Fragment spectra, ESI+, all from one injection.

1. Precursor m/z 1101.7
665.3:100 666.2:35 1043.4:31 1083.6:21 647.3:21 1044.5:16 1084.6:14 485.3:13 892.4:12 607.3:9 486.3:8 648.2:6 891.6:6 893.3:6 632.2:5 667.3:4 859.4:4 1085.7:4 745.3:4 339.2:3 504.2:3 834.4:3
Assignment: Tentatively Aureobasidin A, CCC(C)C1NC(=O)C2CCCN2C(=O)C(Cc2ccccc2)N(C)C(=O)C(Cc2ccccc2)NC(=O)C(C(C)C)N(C)C(=O)C(C(C)CC)OC(=O)C(C(C)(C)O)N(C)C(=O)C(CC(C)C)NC(=O)C(C(C)C)N(C)C1=O or a related isomer (C60H92N8O11, [M+H]+). This scan alone may not settle the call. Retention 3.1 min. CE 35.
Candidates for C60H92N8O11 [M+H]+, with the chance of each: Aureobasidin A, CCC(C)C1NC(=O)C2CCCN2C(=O)C(Cc2ccccc2)N(C)C(=O)C(Cc2ccccc2)NC(=O)C(C(C)C)N(C)C(=O)C(C(C)CC)OC(=O)C(C(C)(C)O)N(C)C(=O)C(CC(C)C)NC(=O)C(C(C)C)N(C)C1=O, p=0.52; CCC(C)C1OC(=O)C(C(C)(C)O)N(C)C(=O)C(CC(C)C)NC(=O)C(C(C)C)N(C)C(=O)C(CC(C)C)NC(=O)C2CCCN2C(=O)C(Cc2ccccc2)N(C)C(=O)C(Cc2ccccc2)NC(=O)C(C(C)C)N(C)C1=O, p=0.05; other, p=0.43

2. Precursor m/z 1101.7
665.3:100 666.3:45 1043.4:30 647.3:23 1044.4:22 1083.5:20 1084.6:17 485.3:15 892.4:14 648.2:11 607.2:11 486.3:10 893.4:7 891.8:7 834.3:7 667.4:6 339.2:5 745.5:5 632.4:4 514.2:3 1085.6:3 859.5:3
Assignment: Tentatively Aureobasidin A, CCC(C)C1NC(=O)C2CCCN2C(=O)C(Cc2ccccc2)N(C)C(=O)C(Cc2ccccc2)NC(=O)C(C(C)C)N(C)C(=O)C(C(C)CC)OC(=O)C(C(C)(C)O)N(C)C(=O)C(CC(C)C)NC(=O)C(C(C)C)N(C)C1=O or a related isomer (C60H92N8O11, [M+H]+). Retention 15.5 min. CE 35.
Candidates for C60H92N8O11 [M+H]+, with the chance of each: Aureobasidin A, CCC(C)C1NC(=O)C2CCCN2C(=O)C(Cc2ccccc2)N(C)C(=O)C(Cc2ccccc2)NC(=O)C(C(C)C)N(C)C(=O)C(C(C)CC)OC(=O)C(C(C)(C)O)N(C)C(=O)C(CC(C)C)NC(=O)C(C(C)C)N(C)C1=O, p=0.62; other, p=0.38

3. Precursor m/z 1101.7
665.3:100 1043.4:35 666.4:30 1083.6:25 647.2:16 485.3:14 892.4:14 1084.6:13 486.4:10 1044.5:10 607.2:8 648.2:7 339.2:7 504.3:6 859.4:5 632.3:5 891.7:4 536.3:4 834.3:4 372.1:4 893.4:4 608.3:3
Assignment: Tentatively Aureobasidin A, CCC(C)C1NC(=O)C2CCCN2C(=O)C(Cc2ccccc2)N(C)C(=O)C(Cc2ccccc2)NC(=O)C(C(C)C)N(C)C(=O)C(C(C)CC)OC(=O)C(C(C)(C)O)N(C)C(=O)C(CC(C)C)NC(=O)C(C(C)C)N(C)C1=O or a related isomer (C60H92N8O11, [M+H]+). This scan alone may not settle the call. Retention 25.1 min. CE 35.
Candidates for C60H92N8O11 [M+H]+, with the chance of each: Aureobasidin A, CCC(C)C1NC(=O)C2CCCN2C(=O)C(Cc2ccccc2)N(C)C(=O)C(Cc2ccccc2)NC(=O)C(C(C)C)N(C)C(=O)C(C(C)CC)OC(=O)C(C(C)(C)O)N(C)C(=O)C(CC(C)C)NC(=O)C(C(C)C)N(C)C1=O, p=0.52; CCC(C)C1OC(=O)C(C(C)(C)O)N(C)C(=O)C(CC(C)C)NC(=O)C(C(C)C)N(C)C(=O)C(CC(C)C)NC(=O)C2CCCN2C(=O)C(Cc2ccccc2)N(C)C(=O)C(Cc2ccccc2)NC(=O)C(C(C)C)N(C)C1=O, p=0.03; other, p=0.45

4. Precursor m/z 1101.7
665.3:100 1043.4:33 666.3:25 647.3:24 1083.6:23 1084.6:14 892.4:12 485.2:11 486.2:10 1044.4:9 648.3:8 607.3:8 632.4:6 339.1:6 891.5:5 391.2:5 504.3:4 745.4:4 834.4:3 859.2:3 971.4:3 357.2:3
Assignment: Tentatively Aureobasidin A, CCC(C)C1NC(=O)C2CCCN2C(=O)C(Cc2ccccc2)N(C)C(=O)C(Cc2ccccc2)NC(=O)C(C(C)C)N(C)C(=O)C(C(C)CC)OC(=O)C(C(C)(C)O)N(C)C(=O)C(CC(C)C)NC(=O)C(C(C)C)N(C)C1=O or a related isomer (C60H92N8O11, [M+H]+). This scan alone may not settle the call. Retention 18.9 min. CE 35.
Candidates for C60H92N8O11 [M+H]+, with the chance of each: Aureobasidin A, CCC(C)C1NC(=O)C2CCCN2C(=O)C(Cc2ccccc2)N(C)C(=O)C(Cc2ccccc2)NC(=O)C(C(C)C)N(C)C(=O)C(C(C)CC)OC(=O)C(C(C)(C)O)N(C)C(=O)C(CC(C)C)NC(=O)C(C(C)C)N(C)C1=O, p=0.52; CCC(C)C1OC(=O)C(C(C)(C)O)N(C)C(=O)C(CC(C)C)NC(=O)C(C(C)C)N(C)C(=O)C(CC(C)C)NC(=O)C2CCCN2C(=O)C(Cc2ccccc2)N(C)C(=O)C(Cc2ccccc2)NC(=O)C(C(C)C)N(C)C1=O, p=0.03; other, p=0.45

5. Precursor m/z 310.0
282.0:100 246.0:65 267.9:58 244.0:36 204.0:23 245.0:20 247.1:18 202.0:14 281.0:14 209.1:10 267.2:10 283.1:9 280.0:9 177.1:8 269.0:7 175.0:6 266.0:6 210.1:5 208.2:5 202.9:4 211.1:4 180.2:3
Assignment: Likely inorganic or metal-containing ion. This scan alone may not settle the call. Retention 17.5 min. CE 35.

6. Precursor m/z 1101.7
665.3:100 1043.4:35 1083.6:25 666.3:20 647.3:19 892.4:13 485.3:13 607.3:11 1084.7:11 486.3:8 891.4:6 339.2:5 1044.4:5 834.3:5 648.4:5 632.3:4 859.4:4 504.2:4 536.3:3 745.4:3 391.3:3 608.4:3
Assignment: Tentatively Aureobasidin A, CCC(C)C1NC(=O)C2CCCN2C(=O)C(Cc2ccccc2)N(C)C(=O)C(Cc2ccccc2)NC(=O)C(C(C)C)N(C)C(=O)C(C(C)CC)OC(=O)C(C(C)(C)O)N(C)C(=O)C(CC(C)C)NC(=O)C(C(C)C)N(C)C1=O or a related isomer (C60H92N8O11, [M+H]+). This scan alone may not settle the call. Retention 2.5 min. CE 35.
Candidates for C60H92N8O11 [M+H]+, with the chance of each: Aureobasidin A, CCC(C)C1NC(=O)C2CCCN2C(=O)C(Cc2ccccc2)N(C)C(=O)C(Cc2ccccc2)NC(=O)C(C(C)C)N(C)C(=O)C(C(C)CC)OC(=O)C(C(C)(C)O)N(C)C(=O)C(CC(C)C)NC(=O)C(C(C)C)N(C)C1=O, p=0.52; CCC(C)C1OC(=O)C(C(C)(C)O)N(C)C(=O)C(CC(C)C)NC(=O)C(C(C)C)N(C)C(=O)C(CC(C)C)NC(=O)C2CCCN2C(=O)C(Cc2ccccc2)N(C)C(=O)C(Cc2ccccc2)NC(=O)C(C(C)C)N(C)C1=O, p=0.10; CCC(C)C1N=C(O)C2CCCN2C(=O)C(C(O)c2ccccc2)N(C)C(=O)C(Cc2ccccc2)N=C(O)C(C(C)C)N(C)C(=O)C(C(C)CC)OC(=O)C(C(C)C)N(C)C(=O)C(CC(C)C)N=C(O)C(C(C)C)N(C)C1=O, p=0.04; CCC(C)C1NC(=O)C2CCCN2C(=O)C(Cc2ccccc2)N(C)C(=O)C(Cc2ccccc2)NC(=O)C(C(C)C)N(C)C(=O)C(C(C)CC)OC(=O)C(C(O)CC)N(C)C(=O)C(CC(C)C)NC(=O)C(C(C)C)N(C)C1=O, p=0.04; CCC(C)C1NC(=O)C2CCCN2C(=O)C(Cc2ccccc2)N(C)C(=O)C(Cc2ccccc2)NC(=O)C(C(C)C)N(C)C(=O)C(C(C)CC)OC(=O)C(C(C)CO)N(C)C(=O)C(CC(C)C)NC(=O)C(C(C)C)N(C)C1=O, p=0.03; other, p=0.27

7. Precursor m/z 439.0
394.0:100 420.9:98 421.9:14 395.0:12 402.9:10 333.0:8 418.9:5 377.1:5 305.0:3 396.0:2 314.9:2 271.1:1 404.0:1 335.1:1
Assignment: Likely inorganic or metal-containing ion. Retention 10.0 min. CE 35.

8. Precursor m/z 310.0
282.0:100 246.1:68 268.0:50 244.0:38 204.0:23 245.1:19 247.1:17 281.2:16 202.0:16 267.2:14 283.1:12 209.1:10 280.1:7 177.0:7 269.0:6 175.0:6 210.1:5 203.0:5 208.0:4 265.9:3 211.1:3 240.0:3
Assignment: Likely inorganic or metal-containing ion. This scan alone may not settle the call. Retention 13.4 min. CE 35.

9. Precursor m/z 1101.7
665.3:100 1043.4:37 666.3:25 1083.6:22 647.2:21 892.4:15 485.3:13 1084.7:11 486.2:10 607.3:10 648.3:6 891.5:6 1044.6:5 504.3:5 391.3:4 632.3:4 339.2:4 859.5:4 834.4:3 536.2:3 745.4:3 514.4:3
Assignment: Tentatively Aureobasidin A, CCC(C)C1NC(=O)C2CCCN2C(=O)C(Cc2ccccc2)N(C)C(=O)C(Cc2ccccc2)NC(=O)C(C(C)C)N(C)C(=O)C(C(C)CC)OC(=O)C(C(C)(C)O)N(C)C(=O)C(CC(C)C)NC(=O)C(C(C)C)N(C)C1=O or a related isomer (C60H92N8O11, [M+H]+). This scan alone may not settle the call. Retention 0.8 min. CE 35.
Candidates for C60H92N8O11 [M+H]+, with the chance of each: Aureobasidin A, CCC(C)C1NC(=O)C2CCCN2C(=O)C(Cc2ccccc2)N(C)C(=O)C(Cc2ccccc2)NC(=O)C(C(C)C)N(C)C(=O)C(C(C)CC)OC(=O)C(C(C)(C)O)N(C)C(=O)C(CC(C)C)NC(=O)C(C(C)C)N(C)C1=O, p=0.52; CCC(C)C1OC(=O)C(C(C)(C)O)N(C)C(=O)C(CC(C)C)NC(=O)C(C(C)C)N(C)C(=O)C(CC(C)C)NC(=O)C2CCCN2C(=O)C(Cc2ccccc2)N(C)C(=O)C(Cc2ccccc2)NC(=O)C(C(C)C)N(C)C1=O, p=0.04; other, p=0.44

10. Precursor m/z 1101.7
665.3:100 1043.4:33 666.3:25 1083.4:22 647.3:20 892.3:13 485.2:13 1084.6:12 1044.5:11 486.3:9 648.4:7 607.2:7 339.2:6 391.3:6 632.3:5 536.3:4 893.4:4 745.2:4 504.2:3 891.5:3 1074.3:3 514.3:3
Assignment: Tentatively Aureobasidin A, CCC(C)C1NC(=O)C2CCCN2C(=O)C(Cc2ccccc2)N(C)C(=O)C(Cc2ccccc2)NC(=O)C(C(C)C)N(C)C(=O)C(C(C)CC)OC(=O)C(C(C)(C)O)N(C)C(=O)C(CC(C)C)NC(=O)C(C(C)C)N(C)C1=O or a related isomer (C60H92N8O11, [M+H]+). This scan alone may not settle the call. Retention 17.9 min. CE 35.
Candidates for C60H92N8O11 [M+H]+, with the chance of each: Aureobasidin A, CCC(C)C1NC(=O)C2CCCN2C(=O)C(Cc2ccccc2)N(C)C(=O)C(Cc2ccccc2)NC(=O)C(C(C)C)N(C)C(=O)C(C(C)CC)OC(=O)C(C(C)(C)O)N(C)C(=O)C(CC(C)C)NC(=O)C(C(C)C)N(C)C1=O, p=0.52; CCC(C)C1OC(=O)C(C(C)(C)O)N(C)C(=O)C(CC(C)C)NC(=O)C(C(C)C)N(C)C(=O)C(CC(C)C)NC(=O)C2CCCN2C(=O)C(Cc2ccccc2)N(C)C(=O)C(Cc2ccccc2)NC(=O)C(C(C)C)N(C)C1=O, p=0.03; other, p=0.45

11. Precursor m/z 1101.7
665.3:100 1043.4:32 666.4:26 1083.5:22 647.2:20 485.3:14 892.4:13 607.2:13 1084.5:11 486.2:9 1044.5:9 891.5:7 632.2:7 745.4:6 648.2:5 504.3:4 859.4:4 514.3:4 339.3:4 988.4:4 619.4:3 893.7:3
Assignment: Tentatively Aureobasidin A, CCC(C)C1NC(=O)C2CCCN2C(=O)C(Cc2ccccc2)N(C)C(=O)C(Cc2ccccc2)NC(=O)C(C(C)C)N(C)C(=O)C(C(C)CC)OC(=O)C(C(C)(C)O)N(C)C(=O)C(CC(C)C)NC(=O)C(C(C)C)N(C)C1=O or a related isomer (C60H92N8O11, [M+H]+). This scan alone may not settle the call. Retention 26.7 min. CE 35.
Candidates for C60H92N8O11 [M+H]+, with the chance of each: Aureobasidin A, CCC(C)C1NC(=O)C2CCCN2C(=O)C(Cc2ccccc2)N(C)C(=O)C(Cc2ccccc2)NC(=O)C(C(C)C)N(C)C(=O)C(C(C)CC)OC(=O)C(C(C)(C)O)N(C)C(=O)C(CC(C)C)NC(=O)C(C(C)C)N(C)C1=O, p=0.52; other, p=0.48

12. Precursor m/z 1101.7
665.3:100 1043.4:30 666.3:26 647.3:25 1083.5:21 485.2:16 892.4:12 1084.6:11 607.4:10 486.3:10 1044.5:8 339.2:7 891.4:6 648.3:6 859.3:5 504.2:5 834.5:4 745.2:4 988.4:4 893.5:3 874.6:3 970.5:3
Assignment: Tentatively Aureobasidin A, CCC(C)C1NC(=O)C2CCCN2C(=O)C(Cc2ccccc2)N(C)C(=O)C(Cc2ccccc2)NC(=O)C(C(C)C)N(C)C(=O)C(C(C)CC)OC(=O)C(C(C)(C)O)N(C)C(=O)C(CC(C)C)NC(=O)C(C(C)C)N(C)C1=O or a related isomer (C60H92N8O11, [M+H]+). This scan alone may not settle the call. Retention 19.8 min. CE 35.
Candidates for C60H92N8O11 [M+H]+, with the chance of each: Aureobasidin A, CCC(C)C1NC(=O)C2CCCN2C(=O)C(Cc2ccccc2)N(C)C(=O)C(Cc2ccccc2)NC(=O)C(C(C)C)N(C)C(=O)C(C(C)CC)OC(=O)C(C(C)(C)O)N(C)C(=O)C(CC(C)C)NC(=O)C(C(C)C)N(C)C1=O, p=0.52; CCC(C)C1OC(=O)C(C(C)(C)O)N(C)C(=O)C(CC(C)C)NC(=O)C(C(C)C)N(C)C(=O)C(CC(C)C)NC(=O)C2CCCN2C(=O)C(Cc2ccccc2)N(C)C(=O)C(Cc2ccccc2)NC(=O)C(C(C)C)N(C)C1=O, p=0.05; other, p=0.43

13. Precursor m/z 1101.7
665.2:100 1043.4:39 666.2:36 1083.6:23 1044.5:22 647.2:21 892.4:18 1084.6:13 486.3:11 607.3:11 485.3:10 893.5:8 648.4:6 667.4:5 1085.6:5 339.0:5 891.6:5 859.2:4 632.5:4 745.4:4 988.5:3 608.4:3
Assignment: Tentatively Aureobasidin A, CCC(C)C1NC(=O)C2CCCN2C(=O)C(Cc2ccccc2)N(C)C(=O)C(Cc2ccccc2)NC(=O)C(C(C)C)N(C)C(=O)C(C(C)CC)OC(=O)C(C(C)(C)O)N(C)C(=O)C(CC(C)C)NC(=O)C(C(C)C)N(C)C1=O or a related isomer (C60H92N8O11, [M+H]+). This scan alone may not settle the call. Retention 4.1 min. CE 35.
Candidates for C60H92N8O11 [M+H]+, with the chance of each: Aureobasidin A, CCC(C)C1NC(=O)C2CCCN2C(=O)C(Cc2ccccc2)N(C)C(=O)C(Cc2ccccc2)NC(=O)C(C(C)C)N(C)C(=O)C(C(C)CC)OC(=O)C(C(C)(C)O)N(C)C(=O)C(CC(C)C)NC(=O)C(C(C)C)N(C)C1=O, p=0.52; CCC(C)C1OC(=O)C(C(C)(C)O)N(C)C(=O)C(CC(C)C)NC(=O)C(C(C)C)N(C)C(=O)C(CC(C)C)NC(=O)C2CCCN2C(=O)C(Cc2ccccc2)N(C)C(=O)C(Cc2ccccc2)NC(=O)C(C(C)C)N(C)C1=O, p=0.09; CCC(C)C1NC(=O)C2CCCN2C(=O)C(Cc2ccccc2)N(C)C(=O)C(Cc2ccccc2)NC(=O)C(C(C)C)N(C)C(=O)C(C(C)CC)OC(=O)C(C(O)CC)N(C)C(=O)C(CC(C)C)NC(=O)C(C(C)C)N(C)C1=O, p=0.04; CCC(C)C1NC(=O)C2CCCN2C(=O)C(Cc2ccccc2)N(C)C(=O)C(Cc2ccccc2)NC(=O)C(C(C)C)N(C)C(=O)C(C(C)CC)OC(=O)C(C(C)CO)N(C)C(=O)C(CC(C)C)NC(=O)C(C(C)C)N(C)C1=O, p=0.03; other, p=0.32

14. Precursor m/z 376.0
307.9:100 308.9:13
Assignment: Best ion formula, uncertain: C15H17Cl3N3O2+. Retention 24.5 min. CE 35.

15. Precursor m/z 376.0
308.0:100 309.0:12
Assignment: Likely inorganic or metal-containing ion. This scan alone may not settle the call. Retention 6.7 min. CE 35.

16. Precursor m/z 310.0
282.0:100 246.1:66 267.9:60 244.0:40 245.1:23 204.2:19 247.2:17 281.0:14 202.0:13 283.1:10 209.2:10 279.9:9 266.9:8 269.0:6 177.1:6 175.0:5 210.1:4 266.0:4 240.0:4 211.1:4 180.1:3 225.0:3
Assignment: Likely inorganic or metal-containing ion. This scan alone may not settle the call. Retention 18.4 min. CE 35.

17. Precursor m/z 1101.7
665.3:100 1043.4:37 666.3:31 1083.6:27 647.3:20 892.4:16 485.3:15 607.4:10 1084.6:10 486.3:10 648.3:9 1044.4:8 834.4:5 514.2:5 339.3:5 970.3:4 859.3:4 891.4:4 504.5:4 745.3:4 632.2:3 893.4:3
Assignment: Tentatively Aureobasidin A, CCC(C)C1NC(=O)C2CCCN2C(=O)C(Cc2ccccc2)N(C)C(=O)C(Cc2ccccc2)NC(=O)C(C(C)C)N(C)C(=O)C(C(C)CC)OC(=O)C(C(C)(C)O)N(C)C(=O)C(CC(C)C)NC(=O)C(C(C)C)N(C)C1=O or a related isomer (C60H92N8O11, [M+H]+). This scan alone may not settle the call. Retention 10.2 min. CE 35.
Candidates for C60H92N8O11 [M+H]+, with the chance of each: Aureobasidin A, CCC(C)C1NC(=O)C2CCCN2C(=O)C(Cc2ccccc2)N(C)C(=O)C(Cc2ccccc2)NC(=O)C(C(C)C)N(C)C(=O)C(C(C)CC)OC(=O)C(C(C)(C)O)N(C)C(=O)C(CC(C)C)NC(=O)C(C(C)C)N(C)C1=O, p=0.52; CCC(C)C1OC(=O)C(C(C)(C)O)N(C)C(=O)C(CC(C)C)NC(=O)C(C(C)C)N(C)C(=O)C(CC(C)C)NC(=O)C2CCCN2C(=O)C(Cc2ccccc2)N(C)C(=O)C(Cc2ccccc2)NC(=O)C(C(C)C)N(C)C1=O, p=0.04; other, p=0.44

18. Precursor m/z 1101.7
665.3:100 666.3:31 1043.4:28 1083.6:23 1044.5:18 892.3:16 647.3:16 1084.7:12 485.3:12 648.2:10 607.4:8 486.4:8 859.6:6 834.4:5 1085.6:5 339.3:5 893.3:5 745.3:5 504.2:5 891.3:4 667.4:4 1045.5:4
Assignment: Tentatively Aureobasidin A, CCC(C)C1NC(=O)C2CCCN2C(=O)C(Cc2ccccc2)N(C)C(=O)C(Cc2ccccc2)NC(=O)C(C(C)C)N(C)C(=O)C(C(C)CC)OC(=O)C(C(C)(C)O)N(C)C(=O)C(CC(C)C)NC(=O)C(C(C)C)N(C)C1=O or a related isomer (C60H92N8O11, [M+H]+). This scan alone may not settle the call. Retention 23.6 min. CE 35.
Candidates for C60H92N8O11 [M+H]+, with the chance of each: Aureobasidin A, CCC(C)C1NC(=O)C2CCCN2C(=O)C(Cc2ccccc2)N(C)C(=O)C(Cc2ccccc2)NC(=O)C(C(C)C)N(C)C(=O)C(C(C)CC)OC(=O)C(C(C)(C)O)N(C)C(=O)C(CC(C)C)NC(=O)C(C(C)C)N(C)C1=O, p=0.52; CCC(C)C1OC(=O)C(C(C)(C)O)N(C)C(=O)C(CC(C)C)NC(=O)C(C(C)C)N(C)C(=O)C(CC(C)C)NC(=O)C2CCCN2C(=O)C(Cc2ccccc2)N(C)C(=O)C(Cc2ccccc2)NC(=O)C(C(C)C)N(C)C1=O, p=0.05; other, p=0.43

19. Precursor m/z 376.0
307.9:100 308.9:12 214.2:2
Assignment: Best ion formula, uncertain: C15H17Cl3N3O2+. Retention 24.0 min. CE 35.

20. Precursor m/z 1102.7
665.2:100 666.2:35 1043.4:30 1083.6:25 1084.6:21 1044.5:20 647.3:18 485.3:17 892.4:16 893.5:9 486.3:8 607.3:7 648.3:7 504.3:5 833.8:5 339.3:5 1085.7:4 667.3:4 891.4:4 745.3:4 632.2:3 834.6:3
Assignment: Tentatively Aureobasidin A, CCC(C)C1NC(=O)C2CCCN2C(=O)C(Cc2ccccc2)N(C)C(=O)C(Cc2ccccc2)NC(=O)C(C(C)C)N(C)C(=O)C(C(C)CC)OC(=O)C(C(C)(C)O)N(C)C(=O)C(CC(C)C)NC(=O)C(C(C)C)N(C)C1=O or a related isomer (C60H92N8O11, [M+H]+). What was isolated is the M+1 isotope of that ion. Retention 13.7 min. CE 35.

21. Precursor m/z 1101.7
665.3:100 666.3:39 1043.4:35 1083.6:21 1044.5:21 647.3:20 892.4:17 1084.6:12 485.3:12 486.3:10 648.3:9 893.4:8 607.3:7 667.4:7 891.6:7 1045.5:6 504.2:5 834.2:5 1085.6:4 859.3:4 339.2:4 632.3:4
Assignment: Tentatively Aureobasidin A, CCC(C)C1NC(=O)C2CCCN2C(=O)C(Cc2ccccc2)N(C)C(=O)C(Cc2ccccc2)NC(=O)C(C(C)C)N(C)C(=O)C(C(C)CC)OC(=O)C(C(C)(C)O)N(C)C(=O)C(CC(C)C)NC(=O)C(C(C)C)N(C)C1=O or a related isomer (C60H92N8O11, [M+H]+). This scan alone may not settle the call. Retention 4.5 min. CE 35.
Candidates for C60H92N8O11 [M+H]+, with the chance of each: Aureobasidin A, CCC(C)C1NC(=O)C2CCCN2C(=O)C(Cc2ccccc2)N(C)C(=O)C(Cc2ccccc2)NC(=O)C(C(C)C)N(C)C(=O)C(C(C)CC)OC(=O)C(C(C)(C)O)N(C)C(=O)C(CC(C)C)NC(=O)C(C(C)C)N(C)C1=O, p=0.52; CCC(C)C1OC(=O)C(C(C)(C)O)N(C)C(=O)C(CC(C)C)NC(=O)C(C(C)C)N(C)C(=O)C(CC(C)C)NC(=O)C2CCCN2C(=O)C(Cc2ccccc2)N(C)C(=O)C(Cc2ccccc2)NC(=O)C(C(C)C)N(C)C1=O, p=0.04; CCC(C)C1N=C(O)C2CCCN2C(=O)C(C(O)c2ccccc2)N(C)C(=O)C(Cc2ccccc2)N=C(O)C(C(C)C)N(C)C(=O)C(C(C)CC)OC(=O)C(C(C)C)N(C)C(=O)C(CC(C)C)N=C(O)C(C(C)C)N(C)C1=O, p=0.04; other, p=0.40

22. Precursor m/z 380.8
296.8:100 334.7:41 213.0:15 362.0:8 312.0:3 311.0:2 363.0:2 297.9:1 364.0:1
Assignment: Likely inorganic or metal-containing ion. Retention 5.1 min. CE 35.

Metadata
Listed for the study as a whole: Arabidopsis thaliana, blank sample
Instrument: LTQ-FT (Thermo Fisher Scientific)
Run details: genotype: wild-type; organism: Arabidopsis thaliana; tissue: leaf
Title: Arabidopsis thaliana leaf metabolite analysis
